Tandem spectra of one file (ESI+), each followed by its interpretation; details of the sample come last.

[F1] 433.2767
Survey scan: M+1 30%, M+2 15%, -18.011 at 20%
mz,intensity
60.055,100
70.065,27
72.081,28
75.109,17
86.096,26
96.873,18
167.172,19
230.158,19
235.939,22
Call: By mass alone: 86.096 C5H12N+, 72.081 C4H10N+, 70.065 C4H8N+. Often a marker: 86.096 (leucine or isoleucine immonium), 70.065 (proline immonium); isomers are possible. Elutes at 377 s. CE 50.

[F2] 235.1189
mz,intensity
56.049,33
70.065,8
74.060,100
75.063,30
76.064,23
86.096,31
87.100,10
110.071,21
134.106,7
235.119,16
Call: [M+H]+ of C11H14N4O2; best candidate, uncertain: Cyclo(his-pro), O=C1C(Cc2cnc[nH]2)N=C(O)C2CCCN12. Class: Carboxylic acids and derivatives. The spectrum may be mixed. Elutes at 385 s. CE 50.
Possible structures for C11H14N4O2 [M+H]+ (probability): Cyclo(his-pro), O=C1C(Cc2cnc[nH]2)N=C(O)C2CCCN12: 0.64; not listed: 0.36

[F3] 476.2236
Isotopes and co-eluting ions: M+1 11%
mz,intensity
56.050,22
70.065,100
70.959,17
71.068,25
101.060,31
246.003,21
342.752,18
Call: Ion formula probably C20H35N4O7S+. The selected precursor is its M+1 isotope peak. Elutes at 399 s. CE 50.

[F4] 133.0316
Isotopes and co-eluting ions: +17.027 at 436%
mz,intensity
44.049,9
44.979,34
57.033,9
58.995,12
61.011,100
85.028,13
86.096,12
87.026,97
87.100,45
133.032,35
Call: Neutral losses: CH2O2 to 87.026, CH4S to 85.028. By mass alone: 85.028 C4H5O2+, 57.033 C3H5O+. Elutes at 429 s. CE 50.

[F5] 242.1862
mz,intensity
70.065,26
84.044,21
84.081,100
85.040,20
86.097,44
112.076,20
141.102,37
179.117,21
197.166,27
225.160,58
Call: Neutral losses: NH3 to 225.160. Fragment formulas: 225.160 C12H21N2O2+, 179.117 C10H15N2O+, 141.102 C7H13N2O+, 86.097 C5H12N+, 84.081 C5H10N+, 70.065 C4H8N+. Ion C12H24N3O2+, likely [M+H]+ of C12H23N3O2; structure open. The spectrum may be mixed. Elutes at 436 s. CE 50.
Possible structures for C12H23N3O2 [M+H]+ (probability): 3-(4-aminobutyl)-6-(2-methylpropyl)piperazine-2,5-dione, CC(C)CC1NC(=O)C(CCCCN)NC1=O: 0.34; 3-(4-aminobutyl)-6-[(2S)-butan-2-yl]piperazine-2,5-dione, CCC(C)C1NC(=O)C(CCCCN)NC1=O (in silico): 0.12; not listed: 0.54

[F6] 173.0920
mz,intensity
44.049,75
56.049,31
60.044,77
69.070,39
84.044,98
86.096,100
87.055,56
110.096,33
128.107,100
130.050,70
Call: Neutral losses: C5H7NO3 to 44.049. Peaks explained: 86.096 C5H12N+, 84.044 C4H6NO+, 60.044 C2H6NO+. Ion formula C7H13N2O3+; adduct and structure open. The spectrum may be mixed. Elutes at 442 s. CE 50.

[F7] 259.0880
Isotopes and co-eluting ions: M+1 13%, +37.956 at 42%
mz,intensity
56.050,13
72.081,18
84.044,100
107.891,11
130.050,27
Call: By mass alone: 130.050 C5H8NO3+, 72.081 C4H10N+, 56.050 C3H6N+. Elutes at 449 s. CE 50.

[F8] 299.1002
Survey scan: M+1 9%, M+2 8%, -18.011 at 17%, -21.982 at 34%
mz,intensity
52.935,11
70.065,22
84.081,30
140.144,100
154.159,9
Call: [M+K]+ of C11H20N2O5; a weak lead is Isoleucylglutamate, CCC(C)C(N)C(=O)NC(CCC(=O)O)C(=O)O or something close to it. Class: Carboxylic acids and derivatives. This ion alone may not settle the call. Elutes at 464 s. CE 50.

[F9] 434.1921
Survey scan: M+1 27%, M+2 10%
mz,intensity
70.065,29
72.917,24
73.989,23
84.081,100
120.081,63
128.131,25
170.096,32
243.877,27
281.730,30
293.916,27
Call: By mass alone: 170.096 C12H12N+, 120.081 C8H10N+, 84.081 C5H10N+, 70.065 C4H8N+. Often a marker: 120.081 (phenylalanine immonium), 84.081 (lysine or pipecolate immonium), 70.065 (proline immonium); isomers are possible. Ranked ion formulas (unconfirmed): C21H28N3O7+, score 0.25. Elutes at 465 s. CE 50.

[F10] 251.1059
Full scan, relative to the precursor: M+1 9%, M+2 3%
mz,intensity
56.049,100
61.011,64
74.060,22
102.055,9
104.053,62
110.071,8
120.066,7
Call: Peaks explained: 61.011 C2H5S+, 56.049 C3H6N+. [M+H]+ of C9H18N2O4S; probably Thr-Met, CSCCC(NC(=O)C(N)C(C)O)C(=O)O or a near isomer. Class: Carboxylic acids and derivatives. Elutes at 470 s. CE 50.
Possible structures for C9H18N2O4S [M+H]+ (probability): Thr-Met, CSCCC(NC(=O)C(N)C(C)O)C(=O)O: 0.72; not listed: 0.28

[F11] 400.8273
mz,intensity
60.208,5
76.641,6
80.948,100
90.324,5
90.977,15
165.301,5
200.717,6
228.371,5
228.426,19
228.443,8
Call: Reads as inorganic or metal-containing ion. Elutes at 495 s. CE 50.

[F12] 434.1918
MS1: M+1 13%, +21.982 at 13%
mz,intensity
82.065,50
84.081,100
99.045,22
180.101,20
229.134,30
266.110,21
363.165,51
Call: By mass alone: 84.081 C5H10N+, 82.065 C5H8N+. Often a marker: 84.081 (lysine or pipecolate immonium); isomers are possible. Elutes at 516 s. CE 50.

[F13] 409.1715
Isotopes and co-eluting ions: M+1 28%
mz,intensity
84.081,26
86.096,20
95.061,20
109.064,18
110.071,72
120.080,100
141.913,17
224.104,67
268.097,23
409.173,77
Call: Ranked ion formulas (unconfirmed): C18H25N4O7+, score 0.54. The first would be C18H24N4O7 as [M+H]+. Under C18H25N4O7+: main product ions: 268.097 C16H14NO3+, 120.080 C8H10N+, 110.071 C5H8N3+, 95.061 C5H7N2+, 86.096 C5H12N+, 84.081 C5H10N+. Elutes at 529 s. CE 50.

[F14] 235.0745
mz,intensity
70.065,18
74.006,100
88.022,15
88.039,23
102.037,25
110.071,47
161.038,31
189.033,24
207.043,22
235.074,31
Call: Neutral losses: C2H4 to 207.043, C2H6O to 189.033. Fragments: 189.033 C6H9N2O3S+, 161.038 C5H9N2O2S+, 102.037 C4H8NS+, 74.006 C2H4NS+. Ion formula probably C8H15N2O4S+. Class: Carboxylic acids and derivatives. Elutes at 547 s. CE 50.

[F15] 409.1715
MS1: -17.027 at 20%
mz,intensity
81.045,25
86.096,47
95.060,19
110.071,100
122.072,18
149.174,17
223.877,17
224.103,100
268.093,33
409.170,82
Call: By mass alone: 110.071 C5H8N3+, 95.060 C5H7N2+, 86.096 C5H12N+, 81.045 C4H5N2+. Often a marker: 110.071 (histidine immonium), 86.096 (leucine or isoleucine immonium); isomers are possible. Ranked ion formulas (unconfirmed): C18H25N4O7+, score 0.47. Elutes at 551 s. CE 50.

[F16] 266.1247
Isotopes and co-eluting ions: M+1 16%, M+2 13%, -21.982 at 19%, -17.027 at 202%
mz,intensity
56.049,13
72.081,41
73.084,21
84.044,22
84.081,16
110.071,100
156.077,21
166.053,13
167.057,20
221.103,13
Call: Neutral losses: CH3NO to 221.103. Ion formula C10H21N2O4S+; adduct and structure open. The selected precursor is its M+1 isotope peak. Elutes at 561 s. CE 50.

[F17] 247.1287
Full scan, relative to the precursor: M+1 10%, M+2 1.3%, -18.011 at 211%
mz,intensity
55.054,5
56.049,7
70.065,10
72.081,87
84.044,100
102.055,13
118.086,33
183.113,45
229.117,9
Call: Neutral losses: CH2O2 + H2O to 183.113, C5H7NO3 to 118.086. Assigned ions: 183.113 C9H15N2O2+, 118.086 C5H12NO2+, 102.055 C4H8NO2+, 84.044 C4H6NO+, 72.081 C4H10N+, 70.065 C4H8N+. [M+H]+ of C10H18N2O5; a weak lead is H-glu-val-oh, CC(C)C(NC(=O)C(N)CCC(=O)O)C(=O)O or something close to it. Class: Carboxylic acids and derivatives. Elutes at 572 s. CE 50.
Possible structures for C10H18N2O5 [M+H]+ (probability): H-glu-val-oh, CC(C)C(NC(=O)C(N)CCC(=O)O)C(=O)O: 0.66; gamma-glutamylvaline, CC(C)C(NC(=O)CCC(N)C(=O)O)C(=O)O: 0.04; not listed: 0.30

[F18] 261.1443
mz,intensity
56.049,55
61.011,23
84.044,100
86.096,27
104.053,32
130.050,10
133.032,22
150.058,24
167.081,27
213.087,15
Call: [M+H]+ of C11H20N2O5; a weak lead is gamma-Glutamylleucine, CC(C)CC(NC(=O)CCC(N)C(=O)O)C(=O)O or something close to it. Class: Carboxylic acids and derivatives. A better scan would help confirm this. The spectrum may be mixed. Elutes at 575 s. CE 50.

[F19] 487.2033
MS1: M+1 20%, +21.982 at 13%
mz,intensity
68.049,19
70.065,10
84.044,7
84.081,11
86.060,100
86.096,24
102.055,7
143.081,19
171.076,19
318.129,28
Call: Ion C20H31N4O10+, likely [M+H]+ of C20H30N4O10; structure open. Elutes at 579 s. CE 50.

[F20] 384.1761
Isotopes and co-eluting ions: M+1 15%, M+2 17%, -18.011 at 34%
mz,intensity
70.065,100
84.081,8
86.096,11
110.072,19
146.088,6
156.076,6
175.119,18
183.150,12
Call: Fragment formulas: 183.150 C10H19N2O+, 156.076 C6H10N3O2+, 110.072 C5H8N3+, 86.096 C5H12N+, 84.081 C5H10N+, 70.065 C4H8N+. Ion formula probably C17H26N3O7+. Elutes at 586 s. CE 50.

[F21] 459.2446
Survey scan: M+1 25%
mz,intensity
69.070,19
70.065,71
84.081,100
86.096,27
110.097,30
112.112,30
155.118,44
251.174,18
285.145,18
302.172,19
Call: By mass alone: 155.118 C8H15N2O+, 112.112 C7H14N+, 110.097 C7H12N+, 86.096 C5H12N+, 84.081 C5H10N+, 70.065 C4H8N+, 69.070 C5H9+. Often a marker: 86.096 (leucine or isoleucine immonium), 84.081 (lysine or pipecolate immonium), 70.065 (proline immonium); isomers are possible. Elutes at 594 s. CE 50.

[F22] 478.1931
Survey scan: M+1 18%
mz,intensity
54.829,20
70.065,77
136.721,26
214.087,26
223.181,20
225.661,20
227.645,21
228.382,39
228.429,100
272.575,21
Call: Ion formula probably C21H28N5O8+. A better scan would help confirm this. Much of the strong signal is not assigned to this ion. Elutes at 597 s. CE 50.

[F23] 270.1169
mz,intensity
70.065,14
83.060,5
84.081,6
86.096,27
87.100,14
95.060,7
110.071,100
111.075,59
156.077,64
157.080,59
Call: By mass alone: 156.077 C6H10N3O2+, 110.071 C5H8N3+, 86.096 C5H12N+, 84.081 C5H10N+, 70.065 C4H8N+. Often a marker: 110.071 (histidine immonium), 86.096 (leucine or isoleucine immonium); isomers are possible. The spectrum may be mixed. Elutes at 606 s. CE 50.

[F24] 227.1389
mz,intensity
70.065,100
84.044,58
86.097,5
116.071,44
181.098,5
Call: Fragments: 116.071 C5H10NO2+, 86.097 C5H12N+, 84.044 C4H6NO+, 70.065 C4H8N+. Ion C11H19N2O3+, likely [M+H]+ of C11H18N2O3; structure open. Class: Carboxylic acids and derivatives. The spectrum may be mixed. Elutes at 614 s. CE 50.

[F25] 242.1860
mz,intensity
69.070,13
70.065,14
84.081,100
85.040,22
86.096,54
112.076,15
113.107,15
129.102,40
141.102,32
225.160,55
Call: Neutral losses: NH3 to 225.160. Main product ions: 225.160 C12H21N2O2+, 129.102 C6H13N2O+, 86.096 C5H12N+, 84.081 C5H10N+. Ion C12H24N3O2+, likely [M+H]+ of C12H23N3O2; structure open. The spectrum may be mixed. Elutes at 645 s. CE 50.
Possible structures for C12H23N3O2 [M+H]+ (probability): 3-(4-aminobutyl)-6-(2-methylpropyl)piperazine-2,5-dione, CC(C)CC1NC(=O)C(CCCCN)NC1=O: 0.24; 3-(4-aminobutyl)-6-[(2S)-butan-2-yl]piperazine-2,5-dione, CCC(C)C1NC(=O)C(CCCCN)NC1=O (in silico): 0.04; not listed: 0.72

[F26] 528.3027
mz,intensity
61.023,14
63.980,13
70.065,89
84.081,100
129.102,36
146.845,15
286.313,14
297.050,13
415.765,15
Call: By mass alone: 129.102 C6H13N2O+, 84.081 C5H10N+, 70.065 C4H8N+. Often a marker: 84.081 (lysine or pipecolate immonium), 70.065 (proline immonium); isomers are possible. Elutes at 645 s. CE 50.

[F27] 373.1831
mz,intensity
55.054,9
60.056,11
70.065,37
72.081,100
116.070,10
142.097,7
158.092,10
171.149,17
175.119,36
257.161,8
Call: By mass alone: 171.149 C9H19N2O+, 158.092 C6H12N3O2+, 142.097 C6H12N3O+, 116.070 C5H10NO2+, 72.081 C4H10N+, 70.065 C4H8N+, 55.054 C4H7+. Often a marker: 70.065 (proline immonium); isomers are possible. Ranked ion formulas (unconfirmed): C14H25N6O6+, score 0.10. The spectrum may be mixed. Elutes at 649 s. CE 50.

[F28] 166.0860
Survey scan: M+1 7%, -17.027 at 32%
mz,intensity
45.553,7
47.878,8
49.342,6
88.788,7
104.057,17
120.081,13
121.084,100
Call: Neutral losses: CH2O2 to 120.081. Ion formula C9H12NO2+; adduct and structure open. Possibly formed in the source. Much of the strong signal is not assigned to this ion. Elutes at 658 s. CE 50.

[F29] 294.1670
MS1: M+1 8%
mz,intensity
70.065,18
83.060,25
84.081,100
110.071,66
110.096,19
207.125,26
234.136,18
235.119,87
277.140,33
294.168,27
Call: Neutral losses: NH3 to 277.140. Peaks explained: 235.119 C11H15N4O2+, 110.071 C5H8N3+, 84.081 C5H10N+. Ion formula probably C12H20N7O2+. Elutes at 691 s. CE 50.

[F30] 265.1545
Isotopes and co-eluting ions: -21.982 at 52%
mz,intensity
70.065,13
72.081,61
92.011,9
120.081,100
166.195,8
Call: Peaks explained: 120.081 C8H10N+, 72.081 C4H10N+. Ion C14H21N2O3+, likely [M+H]+ of C14H20N2O3; structure open. Class: Carboxylic acids and derivatives. Elutes at 739 s. CE 50.
Possible structures for C14H20N2O3 [M+H]+ (probability): Valylphenylalanine, CC(C)C(N)C(=O)NC(Cc1ccccc1)C(=O)O: 0.29; Phenylalanylvaline, CC(C)C(NC(=O)C(N)Cc1ccccc1)C(=O)O: 0.09; not listed: 0.62

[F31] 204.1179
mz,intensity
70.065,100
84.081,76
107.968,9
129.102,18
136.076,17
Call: By mass alone: 129.102 C6H13N2O+, 84.081 C5H10N+, 70.065 C4H8N+. Often a marker: 84.081 (lysine or pipecolate immonium), 70.065 (proline immonium); isomers are possible. Elutes at 744 s. CE 50.

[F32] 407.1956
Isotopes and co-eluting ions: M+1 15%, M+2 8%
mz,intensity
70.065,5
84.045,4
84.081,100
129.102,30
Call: Assigned ions: 129.102 C6H13N2O+, 84.081 C5H10N+, 70.065 C4H8N+. [M+H]+ of C16H30N4O6S; a weak lead is Lys-Glu-Met, CSCCC(NC(=O)C(CCC(=O)O)NC(=O)C(N)CCCCN)C(=O)O or something close to it. Class: Polypeptides. Elutes at 765 s. CE 50.
Possible structures for C16H30N4O6S [M+H]+ (probability): Lys-Glu-Met, CSCCC(NC(=O)C(CCC(=O)O)NC(=O)C(N)CCCCN)C(=O)O: 0.63; not listed: 0.37

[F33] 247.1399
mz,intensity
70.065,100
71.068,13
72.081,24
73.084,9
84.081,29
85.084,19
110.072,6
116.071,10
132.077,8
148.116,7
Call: Fragment formulas: 116.071 C5H10NO2+, 84.081 C5H10N+, 72.081 C4H10N+, 70.065 C4H8N+. Ion formula probably C9H19N4O4+. Class: Carboxylic acids and derivatives. The spectrum may be mixed. Elutes at 765 s. CE 50.

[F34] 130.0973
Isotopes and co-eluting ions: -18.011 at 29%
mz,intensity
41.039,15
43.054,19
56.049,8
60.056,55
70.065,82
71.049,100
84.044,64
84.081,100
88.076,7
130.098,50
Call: Fragments: 84.044 C4H6NO+, 71.049 C4H7O+, 70.065 C4H8N+. Ion C5H12N3O+, likely [M+H]+ of C5H11N3O; structure open. Elutes at 779 s. CE 50.
Possible structures (probability): 4-guanidinobutanal, N=C(N)NCCCC=O as [M+H]+: 0.34; 1-(diaminomethylidene)pyrrolidin-1-ium-2-ol, NC(N)=[N+]1CCCC1O as [M+H]+: 0.11; not listed: 0.55

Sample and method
Species: Escherichia coli
MS platform: Thermo Orbitrap Exploris 240
This injection: material: culture supernatant; time: 0 h; strain: clinical isolate; treatment: untreated growth control
Study: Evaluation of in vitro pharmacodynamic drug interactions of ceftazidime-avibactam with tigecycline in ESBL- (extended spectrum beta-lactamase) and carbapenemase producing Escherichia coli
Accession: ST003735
